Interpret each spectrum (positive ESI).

{"title": "S1", "charge": "1+", "parent_mz": 211.0968, "Mz": [105.034,106.037,149.060,150.063], "abundance": [56,5,100,11], "ann": ["C7H5O+","","C9H9O2+",""]}
Call: Tentatively 2-(2-Hydroxyethoxy)ethyl benzoate, O=C(OCCOCCO)c1ccccc1 or a related isomer (C11H14O4, [M+H]+). (p = 0.52). Eluted at 150 s.
Possible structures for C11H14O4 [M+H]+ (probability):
  0.44 2-(2-Hydroxyethoxy)ethyl benzoate, O=C(OCCOCCO)c1ccccc1
  0.56 other

{"title": "S2", "charge": "1+", "parent_mz": 358.2603, "Mz": [59.061,71.050,81.070,85.029,95.086,97.065,99.044,107.086,109.065,111.081,123.081,125.097,153.091,157.086,167.107,167.143,195.102,213.112,277.179,295.190,305.175,358.260], "abundance": [19,16,18,26,19,16,100,21,20,19,17,19,26,40,16,24,17,32,19,19,16,30], "ann": ["","C4H7O+","C6H9+","C4H5O2+","C7H11+","C6H9O+","C5H7O2+","C8H11+","C7H9O+","C7H11O+","C8H11O+","C8H13O+","C9H13O2+","C8H13O3+","C10H15O2+","C11H19O+","C11H15O3+","C11H17O4+","C17H25O3+","C17H27O4+","","C19H36NO5+ (precursor)"]}
Call: Ion C19H36NO5+, likely [M+NH4]+ of C19H32O5; structure open. This scan alone may not settle the call. (p = 0.70). Eluted at 152 s.

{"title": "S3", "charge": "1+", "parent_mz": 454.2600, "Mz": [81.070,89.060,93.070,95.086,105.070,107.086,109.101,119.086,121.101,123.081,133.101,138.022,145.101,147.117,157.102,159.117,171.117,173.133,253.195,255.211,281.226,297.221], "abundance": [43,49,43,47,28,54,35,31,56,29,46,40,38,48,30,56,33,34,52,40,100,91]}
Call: By mass alone: 173.133 C13H17+, 171.117 C13H15+, 159.117 C12H15+, 157.102 C12H13+, 147.117 C11H15+, 145.101 C11H13+, 133.101 C10H13+, 121.101 C9H13+, 119.086 C9H11+, 109.101 C8H13+, 107.086 C8H11+, 105.070 C8H9+, 95.086 C7H11+, 93.070 C7H9+, 89.060 C4H9O2+, 81.070 C6H9+. Commonly read as 89.060 (polyethylene glycol unit), though other structures fit. Ranked ion formulas (unconfirmed): C24H40NO5S+ 0.13. Eluted at 159 s.

{"title": "S4", "charge": "1+", "parent_mz": 367.2117, "Mz": [59.050,71.050,81.070,93.070,95.086,99.044,105.034,107.086,109.065,121.029,123.042,123.081,137.096,149.060,149.096,157.122,165.055,165.090,267.159,275.200,349.200,367.211], "abundance": [9,5,6,7,10,20,10,8,6,9,11,7,6,33,6,10,5,6,6,6,8,100], "ann": ["C3H7O+","C4H7O+","C6H9+","C7H9+","C7H11+","C5H7O2+","C7H5O+","C8H11+","C7H9O+","C7H5O2+","","C8H11O+","C9H13O+","C9H9O2+","C10H13O+","C9H17O2+","C9H9O3+","C10H13O2+","C15H23O4+","C18H27O2+","C20H29O5+","C20H31O6+ (precursor)"]}
Call: Ion C20H31O6+, likely [M+H]+ of C20H30O6; structure open. (p = 0.79). Eluted at 166 s.

{"title": "S5", "charge": "1+", "parent_mz": 454.2626, "Mz": [95.086,121.101,131.086,143.086,145.101,147.117,157.101,159.117,171.117,185.133,186.058,197.132,211.148,223.148,253.195,254.199,279.210,280.214,297.221,298.224,418.241,436.252], "abundance": [11,14,11,10,14,17,13,22,14,10,23,13,15,18,100,20,79,19,71,17,13,10], "ann": ["C7H11+","C9H13+","C10H11+","C11H11+","C11H13+","C11H15+","C12H13+","C12H15+","C13H15+","C14H17+","C8H12NO2S+","C15H17+","C16H19+","C17H19+","C19H25+","","C21H27+","","C21H29O+","","C24H36NO3S+","C24H38NO4S+"]}
Call: Ion C24H40NO5S+, likely [M+H]+ of C24H39NO5S; structure open. Likely class: Steroids and steroid derivatives. (p = 0.73). Eluted at 171 s.

{"title": "S6", "charge": "1+", "parent_mz": 211.0968, "Mz": [99.044,105.034,106.037,125.096,149.060,150.063], "abundance": [6,58,4,6,100,12], "ann": ["C5H7O2+","C7H5O+","","C8H13O+","C9H9O2+",""]}
Call: Tentatively 2-(2-Hydroxyethoxy)ethyl benzoate, O=C(OCCOCCO)c1ccccc1 or a related isomer (C11H14O4, [M+H]+). Likely class: Benzene and substituted derivatives. (p = 0.52). Eluted at 175 s.
Possible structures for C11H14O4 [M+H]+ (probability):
  0.43 2-(2-Hydroxyethoxy)ethyl benzoate, O=C(OCCOCCO)c1ccccc1
  0.57 other

{"title": "S7", "charge": "1+", "parent_mz": 372.2766, "Mz": [81.070,89.060,93.070,95.086,99.044,107.086,109.065,109.101,111.081,119.086,123.081,125.096,133.086,145.102,147.117,155.107,159.117,223.133,273.185,291.195,309.206,355.264], "abundance": [44,65,27,35,44,31,21,23,20,22,19,30,36,25,22,20,27,32,21,35,49,100], "ann": ["C6H9+","","C7H9+","C7H11+","C5H7O2+","C8H11+","C7H9O+","C8H13+","C7H11O+","C9H11+","C8H11O+","C8H13O+","","C11H13+","C11H15+","C9H15O2+","C12H15+","","C18H25O2+","C18H27O3+","C18H29O4+",""]}
Call: Ion C20H38NO5+, likely [M+NH4]+ of C20H34O5; structure open. (p = 0.79). Eluted at 176 s.

{"title": "S8", "charge": "1+", "parent_mz": 367.2100, "Mz": [59.050,71.086,81.070,93.070,95.049,95.086,99.044,101.060,107.086,109.065,109.101,119.086,121.101,123.081,125.096,138.055,145.101,149.060,163.111,275.201,349.200,367.210], "abundance": [9,6,12,7,7,12,10,72,10,6,7,6,6,7,9,9,7,6,6,14,7,100], "ann": ["C3H7O+","C5H11+","C6H9+","C7H9+","C6H7O+","C7H11+","C5H7O2+","C5H9O2+","C8H11+","C7H9O+","C8H13+","C9H11+","C9H13+","C8H11O+","C8H13O+","","C11H13+","C9H9O2+","C11H15O+","C18H27O2+","C20H29O5+","C20H31O6+ (precursor)"]}
Call: Ion C20H31O6+, likely [M+H]+ of C20H30O6; structure open. This scan alone may not settle the call. (p = 0.73). Eluted at 177 s.

{"title": "S9", "charge": "1+", "parent_mz": 351.2152, "Mz": [81.070,89.060,93.070,95.086,99.044,105.034,107.086,109.065,109.101,113.060,121.102,125.096,135.081,147.117,149.060,155.071,173.081,217.107,271.171,317.197,333.205,351.215], "abundance": [6,6,6,8,7,5,7,5,5,7,5,6,5,5,14,9,11,6,5,7,7,100], "ann": ["C6H9+","","C7H9+","C7H11+","C5H7O2+","C7H5O+","C8H11+","C7H9O+","C8H13+","C6H9O2+","C9H13+","C8H13O+","C9H11O+","C11H15+","C9H9O2+","C8H11O3+","C8H13O4+","C10H17O5+","","","C18H30NaO4+","C18H32NaO5+ (precursor)"]}
Call: Ion C18H32NaO5+, likely [M+Na]+ of C18H32O5; structure open. (p = 0.74). Eluted at 182 s.

{"title": "S10", "charge": "1+", "parent_mz": 337.1050, "Mz": [67.055,71.086,81.070,85.065,89.060,93.070,95.086,99.044,99.081,105.070,107.086,109.065,109.101,121.101,123.081,133.101,149.058,167.070,211.094,301.215,319.190,337.105], "abundance": [5,5,12,6,5,9,13,6,6,5,8,5,8,5,5,7,10,7,36,6,6,100], "ann": ["C5H7+","C5H11+","C6H9+","C5H9O+","C4H9O2+","C7H9+","C7H11+","C5H7O2+","C6H11O+","C8H9+","C8H11+","C7H9O+","C8H13+","C9H13+","C8H11O+","C10H13+","","C9H11O3+","","","","C15H22KO6+ (precursor)"]}
Call: Best ion formula, uncertain: C15H22KO6+. This scan alone may not settle the call. (p = 0.84). Eluted at 188 s.

{"title": "S11", "charge": "1+", "parent_mz": 277.2161, "Mz": [67.055,69.070,79.054,81.070,83.086,93.070,95.086,99.044,99.081,105.070,107.086,109.101,119.086,121.101,133.102,135.117,147.117,149.133,157.084,235.170,259.171,277.216], "abundance": [31,21,26,42,23,54,49,18,20,29,45,27,31,45,27,42,24,30,100,19,26,97], "ann": ["C5H7+","C5H9+","C6H7+","C6H9+","C6H11+","C7H9+","C7H11+","C5H7O2+","C6H11O+","C8H9+","C8H11+","C8H13+","C9H11+","C9H13+","C10H13+","C10H15+","C11H15+","C11H17+","","C15H23O2+","","C18H29O2+ (precursor)"]}
Call: Composition C18H29O2+; not identified further. (p = 1.00). Eluted at 189 s.

{"title": "S12", "charge": "1+", "parent_mz": 311.2210, "Mz": [67.055,71.013,71.086,81.070,83.086,93.070,95.086,97.101,99.081,100.022,107.086,109.101,116.017,118.032,119.086,125.096,133.101,155.107,163.112,166.956,275.200,293.211], "abundance": [17,15,23,19,18,16,21,17,24,53,23,18,42,48,14,25,15,18,20,100,34,61], "ann": ["C5H7+","C3H3O2+","C5H11+","C6H9+","C6H11+","C7H9+","C7H11+","C7H13+","C6H11O+","","C8H11+","C8H13+","","","C9H11+","C8H13O+","C10H13+","C9H15O2+","C11H15O+","","C18H27O2+","C18H29O3+"]}
Call: Composition C18H31O4+; not identified further. This scan alone may not settle the call. (p = 0.97). Eluted at 194 s.

{"title": "S13", "charge": "1+", "parent_mz": 372.2768, "Mz": [67.055,69.070,79.054,81.070,89.060,91.054,93.070,95.049,95.086,105.070,107.086,109.101,117.070,119.086,125.096,131.086,133.101,139.076,143.086,161.096,179.107,301.216], "abundance": [55,36,37,66,56,54,61,34,42,39,53,51,41,52,43,38,88,47,32,100,47,63], "ann": ["C5H7+","C5H9+","C6H7+","C6H9+","","C7H7+","C7H9+","C6H7O+","C7H11+","C8H9+","C8H11+","C8H13+","C9H9+","C9H11+","C8H13O+","C10H11+","C10H13+","C8H11O2+","C11H11+","C11H13O+","C11H15O2+","C20H29O2+"]}
Call: Best ion formula, uncertain: C20H38NO5+. This scan alone may not settle the call. (p = 0.73). Eluted at 194 s.

{"title": "S14", "charge": "1+", "parent_mz": 492.2229, "Mz": [89.060,93.070,95.086,105.034,105.070,107.086,109.102,125.096,133.101,149.024,149.060,150.027,150.063,175.112,184.170,193.086,235.133,237.076,249.110,305.136,341.102,358.283], "abundance": [25,4,5,10,4,6,5,6,6,61,100,5,8,12,12,30,5,7,21,11,5,11], "ann": ["C4H9O2+","C7H9+","C7H11+","C7H5O+","C8H9+","C8H11+","C8H13+","C8H13O+","C10H13+","C8H5O3+","C9H9O2+","","","C12H15O+","C11H22NO+","C11H13O3+","C14H19O3+","C12H13O5+","","","",""]}
Call: Ion C25H34NO9+, likely [M+NH4]+ of C25H30O9; structure open. (p = 0.81). Eluted at 198 s.

{"title": "S15", "charge": "1+", "parent_mz": 335.2201, "Mz": [57.070,67.055,69.070,71.086,81.070,83.086,85.065,93.070,95.086,99.080,107.086,109.101,111.081,113.096,119.085,121.101,125.096,137.096,189.112,280.235,317.209,335.219], "abundance": [3,3,2,1,5,2,2,3,5,2,2,2,2,1,2,2,2,2,2,5,5,100], "ann": ["C4H9+","C5H7+","C5H9+","C5H11+","C6H9+","C6H11+","C5H9O+","C7H9+","C7H11+","C6H11O+","C8H11+","C8H13+","C7H11O+","C7H13O+","C9H11+","C9H13+","C8H13O+","C9H13O+","C9H17O4+","","C18H30NaO3+","C18H32NaO4+ (precursor)"]}
Call: Best ion formula, uncertain: C18H32NaO4+. (p = 0.90). Eluted at 201 s.

{"title": "S16", "charge": "1+", "parent_mz": 358.2965, "Mz": [60.045,81.070,93.070,95.086,97.065,99.044,99.081,105.034,107.086,109.101,121.101,123.081,125.096,133.101,141.091,149.060,183.102,201.149,209.117,277.216,295.190,295.226], "abundance": [23,40,32,43,40,25,25,21,38,32,29,26,32,22,20,39,24,26,92,37,100,22], "ann": ["C2H6NO+","C6H9+","C7H9+","C7H11+","C6H9O+","C5H7O2+","C6H11O+","C7H5O+","C8H11+","C8H13+","C9H13+","C8H11O+","C8H13O+","C10H13+","C8H13O2+","C9H9O2+","C10H15O3+","C11H21O3+","","C18H29O2+","","C18H31O3+"]}
Call: Best ion formula, uncertain: C20H40NO4+. This scan alone may not settle the call. (p = 0.72). Eluted at 204 s.

{"title": "S17", "charge": "1+", "parent_mz": 315.1224, "Mz": [60.045,69.070,81.070,93.070,95.086,105.034,109.101,125.060,149.060,150.063,279.196], "abundance": [8,5,6,4,8,16,5,5,100,16,6], "ann": ["","C5H9+","C6H9+","C7H9+","C7H11+","C7H5O+","C8H13+","C7H9O2+","C9H9O2+","",""]}
Call: Tentatively Diethylene glycol dibenzoate, O=C(OCCOCCOC(=O)c1ccccc1)c1ccccc1 (C18H18O5, [M+H]+). (p = 0.51). Eluted at 212 s.
Possible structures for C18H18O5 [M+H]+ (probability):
  0.51 Diethylene glycol dibenzoate, O=C(OCCOCCOC(=O)c1ccccc1)c1ccccc1
  0.49 other

{"title": "S18", "charge": "1+", "parent_mz": 674.5098, "Mz": [55.055,57.070,69.070,81.070,83.086,87.044,89.060,95.049,95.086,97.101,107.086,109.101,111.117,117.091,123.117,125.096,125.132,133.086,172.943,177.113,227.128,280.264], "abundance": [10,8,31,13,18,10,100,6,14,21,5,12,14,5,8,5,6,61,5,20,9,6], "ann": ["C4H7+","C4H9+","C5H9+","C6H9+","C6H11+","C4H7O2+","C4H9O2+","C6H7O+","C7H11+","C7H13+","C8H11+","C8H13+","C8H15+","C6H13O2+","C9H15+","C8H13O+","C9H17+","C6H13O3+","","C8H17O4+","C12H19O4+","C18H34NO+"]}
Call: Tentatively CCCCCCCCCCCOCCOCCOCCOCCOCCOCCOCCOCCOCCOCCOCCO or a related isomer (C33H68O12, [M+NH4]+). (p = 0.52). Eluted at 213 s.

{"title": "S19", "charge": "1+", "parent_mz": 351.2151, "Mz": [67.055,81.070,93.070,95.086,105.070,107.086,109.101,113.096,119.086,121.101,127.075,133.101,135.117,141.091,147.117,149.060,159.117,161.133,163.076,259.207,333.204,351.215], "abundance": [7,9,9,9,8,8,6,7,8,8,6,8,7,8,9,23,5,6,6,13,10,100], "ann": ["C5H7+","C6H9+","C7H9+","C7H11+","C8H9+","C8H11+","C8H13+","C7H13O+","C9H11+","C9H13+","C7H11O2+","C10H13+","C10H15+","C8H13O2+","C11H15+","C9H9O2+","C12H15+","C12H17+","C10H11O2+","C18H27O+","","C20H31O5+ (precursor)"]}
Call: Best ion formula, uncertain: C20H31O5+. This scan alone may not settle the call. (p = 0.90). Eluted at 219 s.

{"title": "S20", "charge": "1+", "parent_mz": 178.1230, "Mz": [58.066,73.029,91.054,119.049,120.053,121.029,178.123], "abundance": [20,11,10,46,4,51,100], "ann": ["C3H8N+","","C7H7+","C8H7O+","","","C11H16NO+ (precursor)"]}
Call: Composition C11H16NO+; not identified further. (p = 1.00). Eluted at 222 s.
Possible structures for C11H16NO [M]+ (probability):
  0.38 trimethyl(phenacyl)azanium, C[N+](C)(C)CC(=O)c1ccccc1
  0.06 (2-formylphenyl)methyl-trimethylazanium, C[N+](C)(C)Cc1ccccc1C=O
  0.05 (3-formylphenyl)methyl-trimethylazanium, C[N+](C)(C)Cc1cccc(C=O)c1
  0.51 other

{"title": "S21", "charge": "1+", "parent_mz": 351.2538, "Mz": [67.055,79.055,81.070,91.054,93.070,95.086,105.070,107.086,113.096,119.086,121.101,133.101,135.117,141.091,147.117,149.060,161.133,163.076,241.195,259.206,333.204,351.254], "abundance": [28,34,40,30,55,41,43,37,35,49,40,53,42,29,59,44,39,29,27,100,32,43], "ann": ["C5H7+","C6H7+","C6H9+","C7H7+","C7H9+","C7H11+","C8H9+","C8H11+","C7H13O+","C9H11+","C9H13+","C10H13+","C10H15+","C8H13O2+","C11H15+","C9H9O2+","C12H17+","C10H11O2+","C18H25+","C18H27O+","","C21H35O4+ (precursor)"]}
Call: Ion C21H35O4+, likely [M+H]+ of C21H34O4; structure open. (p = 0.91). Eluted at 223 s.

{"title": "S22", "charge": "1+", "parent_mz": 360.1807, "Mz": [60.045,105.034,106.050,109.101,121.029,125.096,127.112,149.060,150.063,163.076,179.071,201.148], "abundance": [7,19,15,6,5,7,4,100,12,19,5,4], "ann": ["C2H6NO+","C7H5O+","C3H8NO3+","C8H13+","C7H5O2+","C8H13O+","C8H15O+","C9H9O2+","","C10H11O2+","C10H11O3+","C11H21O3+"]}
Call: Best ion formula, uncertain: C20H26NO5+. (p = 0.53). Eluted at 230 s.

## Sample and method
Organism: Homo sapiens
MS platform: Q Exactive
Sample: time: day 4; method: C18 reverse phase, positive ESI, Q Exactive; extract: ethanol-water (9:1); material: feces
